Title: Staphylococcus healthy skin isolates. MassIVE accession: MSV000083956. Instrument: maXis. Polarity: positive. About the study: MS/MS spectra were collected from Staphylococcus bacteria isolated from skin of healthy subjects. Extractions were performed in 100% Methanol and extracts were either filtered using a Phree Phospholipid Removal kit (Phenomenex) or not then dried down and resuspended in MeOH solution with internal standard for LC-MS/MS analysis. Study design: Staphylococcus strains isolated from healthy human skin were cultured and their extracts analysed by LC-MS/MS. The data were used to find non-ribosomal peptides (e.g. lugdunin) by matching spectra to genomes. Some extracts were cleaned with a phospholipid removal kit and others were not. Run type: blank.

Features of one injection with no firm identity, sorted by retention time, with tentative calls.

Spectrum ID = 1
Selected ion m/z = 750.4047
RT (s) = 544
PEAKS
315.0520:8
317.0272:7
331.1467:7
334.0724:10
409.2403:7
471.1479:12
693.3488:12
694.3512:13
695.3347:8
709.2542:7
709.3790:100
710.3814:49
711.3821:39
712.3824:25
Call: Formula candidates: C39H60NO13+ (86% of fragment height).

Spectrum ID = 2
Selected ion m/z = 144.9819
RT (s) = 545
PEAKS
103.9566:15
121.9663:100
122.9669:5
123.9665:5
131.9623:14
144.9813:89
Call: Reads as inorganic or metal-containing ion. Estimated probability 0.80.

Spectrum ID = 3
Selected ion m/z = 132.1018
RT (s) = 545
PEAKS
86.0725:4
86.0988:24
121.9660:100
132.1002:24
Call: Composition C6H14NO2+; not identified further. Some main peaks are unassigned, so the spectrum may be mixed.

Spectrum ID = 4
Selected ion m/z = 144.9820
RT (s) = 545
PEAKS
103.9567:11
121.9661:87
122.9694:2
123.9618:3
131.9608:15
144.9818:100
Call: Reads as inorganic or metal-containing ion. Estimated probability 0.80.

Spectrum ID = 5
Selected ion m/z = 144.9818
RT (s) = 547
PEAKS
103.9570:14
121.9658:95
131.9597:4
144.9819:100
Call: Composition C5H2N2NaS+; not identified further. This scan alone may not settle the call. Some main peaks are unassigned, so the spectrum may be mixed.

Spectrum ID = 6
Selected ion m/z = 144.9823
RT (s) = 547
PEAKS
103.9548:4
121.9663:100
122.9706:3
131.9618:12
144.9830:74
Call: Reads as chromium adduct ion (CrC2H7NO3+). Estimated probability 0.86.

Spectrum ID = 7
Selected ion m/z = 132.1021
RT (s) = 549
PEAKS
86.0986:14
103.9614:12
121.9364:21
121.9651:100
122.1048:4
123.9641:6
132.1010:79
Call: Composition C6H14NO2+; not identified further. This scan alone may not settle the call. Some main peaks are unassigned, so the spectrum may be mixed.

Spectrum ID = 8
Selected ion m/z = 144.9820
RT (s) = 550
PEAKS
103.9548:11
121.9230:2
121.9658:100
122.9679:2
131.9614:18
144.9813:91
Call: Reads as chromium adduct ion (CrC2H7NO3+). Estimated probability 0.86.

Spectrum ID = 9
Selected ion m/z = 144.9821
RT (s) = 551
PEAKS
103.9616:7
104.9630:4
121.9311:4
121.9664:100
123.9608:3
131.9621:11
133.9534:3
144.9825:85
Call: Reads as chromium adduct ion (CrC2H7NO3+). Estimated probability 0.86.

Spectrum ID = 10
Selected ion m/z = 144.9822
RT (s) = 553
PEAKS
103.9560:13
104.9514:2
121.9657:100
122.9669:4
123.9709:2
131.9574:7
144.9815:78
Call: Best ion formula, uncertain: C5H2N2NaS+. This scan alone may not settle the call. Some main peaks are unassigned, so the spectrum may be mixed.

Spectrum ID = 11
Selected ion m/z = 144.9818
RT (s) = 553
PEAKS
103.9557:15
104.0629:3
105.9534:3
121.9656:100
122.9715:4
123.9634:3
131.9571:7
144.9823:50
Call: Best ion formula, uncertain: C5H2N2NaS+. This scan alone may not settle the call. Some main peaks are unassigned, so the spectrum may be mixed.

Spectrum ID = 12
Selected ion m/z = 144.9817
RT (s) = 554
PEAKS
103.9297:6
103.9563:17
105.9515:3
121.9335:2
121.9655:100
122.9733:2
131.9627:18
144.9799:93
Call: Reads as inorganic or metal-containing ion. Estimated probability 0.80.

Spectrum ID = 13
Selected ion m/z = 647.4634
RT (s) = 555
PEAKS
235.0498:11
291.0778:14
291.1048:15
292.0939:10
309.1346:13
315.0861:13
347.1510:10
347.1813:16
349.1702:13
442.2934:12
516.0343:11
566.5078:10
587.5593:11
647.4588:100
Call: Formula candidates: C35H68O8P+ (68% of fragment height).

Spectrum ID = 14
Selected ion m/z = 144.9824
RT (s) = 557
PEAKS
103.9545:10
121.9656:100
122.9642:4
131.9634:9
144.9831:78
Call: Best ion formula, uncertain: C5H2N2NaS+. This scan alone may not settle the call. Some main peaks are unassigned, so the spectrum may be mixed.

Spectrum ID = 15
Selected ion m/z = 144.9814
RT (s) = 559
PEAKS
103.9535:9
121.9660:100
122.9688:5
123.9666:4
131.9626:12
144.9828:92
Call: Reads as inorganic or metal-containing ion. Estimated probability 0.80.

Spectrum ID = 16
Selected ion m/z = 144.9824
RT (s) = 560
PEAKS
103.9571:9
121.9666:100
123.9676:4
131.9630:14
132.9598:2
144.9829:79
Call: Best ion formula, uncertain: C5H2N2NaS+. This scan alone may not settle the call. Some main peaks are unassigned, so the spectrum may be mixed.

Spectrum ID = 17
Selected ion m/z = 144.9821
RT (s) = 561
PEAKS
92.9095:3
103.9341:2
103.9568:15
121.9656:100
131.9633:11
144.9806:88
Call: Reads as chromium adduct ion (CrC2H7NO3+). Estimated probability 0.86.

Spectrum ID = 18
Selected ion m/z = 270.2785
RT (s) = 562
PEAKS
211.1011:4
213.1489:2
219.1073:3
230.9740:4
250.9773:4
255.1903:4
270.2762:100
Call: Best ion formula, uncertain: C17H36NO+. This scan alone may not settle the call.

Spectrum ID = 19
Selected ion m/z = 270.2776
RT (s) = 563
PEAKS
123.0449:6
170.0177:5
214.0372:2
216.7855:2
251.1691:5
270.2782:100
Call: Best ion formula, uncertain: C17H36NO+. This scan alone may not settle the call.

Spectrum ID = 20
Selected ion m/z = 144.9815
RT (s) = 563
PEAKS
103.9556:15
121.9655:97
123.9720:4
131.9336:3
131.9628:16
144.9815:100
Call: Reads as inorganic or metal-containing ion. Estimated probability 0.80.

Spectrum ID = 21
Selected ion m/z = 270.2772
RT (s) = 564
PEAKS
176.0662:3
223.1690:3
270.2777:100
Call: Best ion formula, uncertain: C17H36NO+. This scan alone may not settle the call.

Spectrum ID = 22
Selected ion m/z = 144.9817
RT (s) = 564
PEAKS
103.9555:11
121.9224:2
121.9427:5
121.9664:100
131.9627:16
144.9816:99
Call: Reads as inorganic or metal-containing ion. Estimated probability 0.80.

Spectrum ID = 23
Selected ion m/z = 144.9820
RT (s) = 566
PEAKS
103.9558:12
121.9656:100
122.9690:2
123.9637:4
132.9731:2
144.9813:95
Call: Reads as inorganic or metal-containing ion. Estimated probability 0.80.

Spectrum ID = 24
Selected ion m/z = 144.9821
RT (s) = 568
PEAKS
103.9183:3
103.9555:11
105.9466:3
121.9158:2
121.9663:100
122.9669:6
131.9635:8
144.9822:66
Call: Reads as chromium adduct ion (CrC2H7NO3+). Estimated probability 0.86.

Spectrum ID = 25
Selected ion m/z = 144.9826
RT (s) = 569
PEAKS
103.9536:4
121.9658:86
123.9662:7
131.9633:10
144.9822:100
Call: Composition C5H2N2NaS+; not identified further. This scan alone may not settle the call.

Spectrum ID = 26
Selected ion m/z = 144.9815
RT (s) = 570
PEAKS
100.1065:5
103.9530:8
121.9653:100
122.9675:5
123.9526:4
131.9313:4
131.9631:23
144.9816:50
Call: Reads as inorganic or metal-containing ion. Estimated probability 0.80.

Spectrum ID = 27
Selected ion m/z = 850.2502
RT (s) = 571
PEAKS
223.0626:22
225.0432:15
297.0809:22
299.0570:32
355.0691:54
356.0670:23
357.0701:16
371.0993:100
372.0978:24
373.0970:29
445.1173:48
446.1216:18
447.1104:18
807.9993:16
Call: Reads as siloxane background ion. Estimated probability 0.95.

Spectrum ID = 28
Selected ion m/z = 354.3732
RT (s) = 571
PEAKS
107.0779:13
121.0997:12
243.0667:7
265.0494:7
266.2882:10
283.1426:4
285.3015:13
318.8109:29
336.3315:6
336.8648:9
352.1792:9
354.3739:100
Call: Best ion formula, uncertain: C23H48NO+. This scan alone may not settle the call.

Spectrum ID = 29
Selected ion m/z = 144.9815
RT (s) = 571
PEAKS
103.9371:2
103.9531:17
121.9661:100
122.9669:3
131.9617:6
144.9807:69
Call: Reads as inorganic or metal-containing ion. Estimated probability 0.80.
